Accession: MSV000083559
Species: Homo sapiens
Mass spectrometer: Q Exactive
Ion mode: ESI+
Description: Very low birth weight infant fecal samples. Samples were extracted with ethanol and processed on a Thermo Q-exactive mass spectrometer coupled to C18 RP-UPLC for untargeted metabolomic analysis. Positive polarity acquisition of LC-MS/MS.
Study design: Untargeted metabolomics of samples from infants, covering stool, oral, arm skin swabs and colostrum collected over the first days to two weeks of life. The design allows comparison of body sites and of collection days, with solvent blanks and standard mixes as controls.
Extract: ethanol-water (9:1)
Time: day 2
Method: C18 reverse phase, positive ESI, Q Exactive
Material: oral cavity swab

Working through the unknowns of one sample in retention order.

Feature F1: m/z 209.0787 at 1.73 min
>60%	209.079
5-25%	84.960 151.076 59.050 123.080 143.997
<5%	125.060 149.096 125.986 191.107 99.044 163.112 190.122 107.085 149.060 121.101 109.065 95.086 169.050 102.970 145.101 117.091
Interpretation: By mass alone: 107.085 C8H11+, 95.086 C7H11+, 59.050 C3H7O+. No confident formula. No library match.

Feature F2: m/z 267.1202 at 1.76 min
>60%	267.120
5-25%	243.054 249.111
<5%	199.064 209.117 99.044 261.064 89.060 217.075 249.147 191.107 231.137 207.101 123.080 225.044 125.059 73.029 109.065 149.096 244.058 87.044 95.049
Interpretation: Ion C12H20NaO5+, likely [M+Na]+ of C12H20O5; structure open. A better scan would help confirm this. (p = 0.70).
Peaks: m/z 73.029 C3H5O2+ (loss of C9H15NaO3) | m/z 87.044 C4H7O2+ (loss of C8H13NaO3) | m/z 89.060 C4H9O2+ (loss of C8H11NaO3) | m/z 95.049 C6H7O+ (loss of C6H13NaO4) | m/z 99.044 C5H7O2+ (loss of C7H13NaO3) | m/z 109.065 C7H9O+ (loss of C5H11NaO4) | m/z 123.080 C8H11O+ (loss of C4H9NaO4) | m/z 125.059 C7H9O2+ (loss of C5H11NaO3) | m/z 149.096 C10H13O+ (loss of C2H7NaO4) | m/z 191.107 C12H15O2+ (loss of H5NaO3) | m/z 209.117 C12H17O3+ (loss of H3NaO2) | m/z 249.111 C12H18NaO4+ (loss of H2O) | m/z 267.120 precursor

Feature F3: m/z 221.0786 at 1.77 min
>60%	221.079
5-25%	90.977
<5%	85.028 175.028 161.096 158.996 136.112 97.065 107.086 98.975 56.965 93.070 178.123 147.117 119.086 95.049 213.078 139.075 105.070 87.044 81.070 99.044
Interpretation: Ion C10H14NaO4+, likely [M+Na]+ of C10H14O4; structure open. A better scan would help confirm this. (p = 0.73).
Peaks: m/z 81.070 C6H9+ (loss of C4H5NaO4) | m/z 85.028 C4H5O2+ (loss of C6H9NaO2) | m/z 87.044 C4H7O2+ (loss of C6H7NaO2) | m/z 93.070 C7H9+ (loss of C3H5NaO4) | m/z 95.049 C6H7O+ (loss of C4H7NaO3) | m/z 97.065 C6H9O+ (loss of C4H5NaO3) | m/z 99.044 C5H7O2+ (loss of C5H7NaO2) | m/z 105.070 C8H9+ (loss of C2H5NaO4) | m/z 107.086 C8H11+ (loss of C2H3NaO4) | m/z 119.086 C9H11+ (loss of CH3NaO4) | m/z 139.075 C8H11O2+ (loss of C2H3NaO2) | m/z 221.079 precursor

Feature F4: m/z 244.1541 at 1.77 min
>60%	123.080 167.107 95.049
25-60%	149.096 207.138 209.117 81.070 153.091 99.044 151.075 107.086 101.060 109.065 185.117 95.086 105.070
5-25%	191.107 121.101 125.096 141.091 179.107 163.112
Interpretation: Ion C12H22NO4+, likely [M+NH4]+ of C12H18O4; structure open. (p = 0.86).
Peaks: m/z 81.070 C6H9+ (loss of C6H13NO4) | m/z 95.049 C6H7O+ (loss of C6H15NO3) | m/z 95.086 C7H11+ (loss of C5H11NO4) | m/z 99.044 C5H7O2+ (loss of C7H15NO2) | m/z 101.060 C5H9O2+ (loss of C7H13NO2) | m/z 105.070 C8H9+ (loss of C4H13NO4) | m/z 107.086 C8H11+ (loss of C4H11NO4) | m/z 109.065 C7H9O+ (loss of C5H13NO3) | m/z 121.101 C9H13+ (loss of C3H9NO4) | m/z 123.080 C8H11O+ (loss of C4H11NO3) | m/z 125.096 C8H13O+ (loss of C4H9NO3) | m/z 141.091 C8H13O2+ (loss of C4H9NO2) | m/z 149.096 C10H13O+ (loss of C2H9NO3) | m/z 151.075 C9H11O2+ (loss of C3H11NO2) | m/z 153.091 C9H13O2+ (loss of C3H9NO2) | m/z 163.112 C11H15O+ (loss of CH7NO3) | m/z 167.107 C10H15O2+ (loss of C2H7NO2) | m/z 179.107 C11H15O2+ (loss of CH7NO2) | m/z 185.117 C10H17O3+ (loss of C2H5NO) | m/z 191.107 C12H15O2+ (loss of 2 H2O + NH3) | m/z 209.117 C12H17O3+ (loss of H2O + NH3)

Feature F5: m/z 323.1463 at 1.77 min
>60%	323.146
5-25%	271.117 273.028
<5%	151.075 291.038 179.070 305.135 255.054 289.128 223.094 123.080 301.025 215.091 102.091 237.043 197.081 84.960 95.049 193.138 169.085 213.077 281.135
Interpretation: Tentative composition C15H24NaO6+. (p = 0.63).
Peaks: m/z 95.049 C6H7O+ | m/z 123.080 C8H11O+ | m/z 151.075 C9H11O2+ (loss of C6H13NaO4) | m/z 169.085 C9H13O3+ (loss of C6H11NaO3) | m/z 179.070 C10H11O3+ (loss of C5H13NaO3) | m/z 197.081 C10H13O4+ (loss of C5H11NaO2) | m/z 213.077 C10H13O5+ (loss of C5H11NaO) | m/z 215.091 C10H15O5+ (loss of C5H9NaO) | m/z 223.094 C10H16NaO4+ (loss of C5H8O2) | m/z 271.117 C13H19O6+ (loss of C2H5Na) | m/z 281.135 C13H22NaO5+ (loss of C2H2O) | m/z 305.135 C15H22NaO5+ (loss of H2O) | m/z 323.146 precursor

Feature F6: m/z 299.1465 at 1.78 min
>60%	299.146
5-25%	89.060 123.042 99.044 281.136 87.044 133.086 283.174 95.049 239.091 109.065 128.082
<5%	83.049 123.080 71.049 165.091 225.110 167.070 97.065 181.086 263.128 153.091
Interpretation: Ion C13H24NaO6+, likely [M+Na]+ of C13H24O6; structure open. A better scan would help confirm this. (p = 0.80).
Peaks: m/z 71.049 C4H7O+ | m/z 83.049 C5H7O+ | m/z 87.044 C4H7O2+ | m/z 89.060 C4H9O2+ | m/z 95.049 C6H7O+ | m/z 97.065 C6H9O+ | m/z 99.044 C5H7O2+ | m/z 109.065 C7H9O+ (loss of C6H15NaO5) | m/z 123.042 C5H8NaO2+ (loss of C8H16O4) | m/z 123.080 C8H11O+ (loss of C5H13NaO5) | m/z 133.086 C6H13O3+ (loss of C7H11NaO3) | m/z 153.091 C9H13O2+ (loss of C4H11NaO4) | m/z 165.091 C10H13O2+ (loss of C3H11NaO4) | m/z 181.086 C10H13O3+ (loss of C3H11NaO3) | m/z 225.110 C10H18NaO4+ (loss of C3H6O2) | m/z 281.136 C13H22NaO5+ (loss of H2O) | m/z 299.146 precursor

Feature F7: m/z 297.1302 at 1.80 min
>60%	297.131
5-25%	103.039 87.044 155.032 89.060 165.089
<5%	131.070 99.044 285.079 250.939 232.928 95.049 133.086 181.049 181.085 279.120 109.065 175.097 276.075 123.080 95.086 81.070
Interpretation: Ion C13H22NaO6+, likely [M+Na]+ of C13H22O6; structure open. (p = 0.76).
Peaks: m/z 81.070 C6H9+ | m/z 87.044 C4H7O2+ | m/z 89.060 C4H9O2+ | m/z 95.049 C6H7O+ | m/z 95.086 C7H11+ | m/z 99.044 C5H7O2+ (loss of C8H15NaO4) | m/z 103.039 C4H7O3+ (loss of C9H15NaO3) | m/z 109.065 C7H9O+ (loss of C6H13NaO5) | m/z 123.080 C8H11O+ (loss of C5H11NaO5) | m/z 131.070 C6H11O3+ (loss of C7H11NaO3) | m/z 133.086 C6H13O3+ (loss of C7H9NaO3) | m/z 155.032 C5H8NaO4+ (loss of C8H14O2) | m/z 165.089 C8H14NaO2+ (loss of C5H8O4) | m/z 175.097 C8H15O4+ (loss of C5H7NaO2) | m/z 279.120 C13H20NaO5+ (loss of H2O) | m/z 297.131 precursor

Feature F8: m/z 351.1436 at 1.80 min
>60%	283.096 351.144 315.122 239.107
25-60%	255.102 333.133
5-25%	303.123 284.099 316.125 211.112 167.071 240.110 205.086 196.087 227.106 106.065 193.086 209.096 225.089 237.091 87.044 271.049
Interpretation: Losses from the precursor: H2O to 333.133, 2 H2O to 315.122, C6H10O4 to 205.086. By mass alone: 106.065 C7H8N+, 87.044 C4H7O2+. No confident formula. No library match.
